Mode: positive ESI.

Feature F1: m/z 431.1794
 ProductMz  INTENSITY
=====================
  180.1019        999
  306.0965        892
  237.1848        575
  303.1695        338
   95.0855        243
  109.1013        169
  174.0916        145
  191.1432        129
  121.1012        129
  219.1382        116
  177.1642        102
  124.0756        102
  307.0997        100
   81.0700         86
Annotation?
Best ion formula, uncertain: C18H30NaO10+. What was isolated is the M+2 isotope of that ion. Elutes at 202 s.

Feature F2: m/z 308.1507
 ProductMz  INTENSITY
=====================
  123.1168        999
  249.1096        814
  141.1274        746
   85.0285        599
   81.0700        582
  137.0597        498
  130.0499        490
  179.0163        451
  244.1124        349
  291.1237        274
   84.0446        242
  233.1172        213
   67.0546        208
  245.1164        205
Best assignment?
Ion C13H26NO5S+, likely [M+H]+ of C13H25NO5S; structure open. This scan alone may not settle the call. Confidence 0.76. Elutes at 201 s.
Peak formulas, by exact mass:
  67.0546 C5H7+
  81.0700 C6H9+
  84.0446 C4H6NO+
  85.0285 C4H5O2+
  123.1168 C9H15+ loss of C4H11NO5S
  130.0499 C5H8NO3+ loss of C8H18O2S
  137.0597 C8H9O2+ loss of C5H17NO3S
  141.1274 C9H17O+ loss of C4H9NO4S

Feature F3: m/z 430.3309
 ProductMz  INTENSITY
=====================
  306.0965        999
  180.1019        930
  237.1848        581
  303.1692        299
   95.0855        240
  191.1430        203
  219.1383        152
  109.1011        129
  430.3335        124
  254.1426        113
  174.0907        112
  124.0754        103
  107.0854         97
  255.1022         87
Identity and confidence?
Best ion formula, uncertain: C27H44NO3+. Confidence 0.81. Elutes at 202 s.
Peak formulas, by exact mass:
  95.0855 C7H11+
  107.0854 C8H11+
  109.1011 C8H13+
  124.0754 C7H10NO+
  174.0907 C11H12NO+
  180.1019 C10H14NO2+
  191.1430 C13H19O+
  219.1383 C14H19O2+
  237.1848 C15H25O2+ loss of C12H19NO
  430.3335 C27H44NO3+ (precursor)

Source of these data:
Organism: Homo sapiens
MS platform: Q Exactive
Method: C18 RP-UHPLC, positive mode, Q Exactive
Material: urine
Study: IIN - Seed Urine Data
Repository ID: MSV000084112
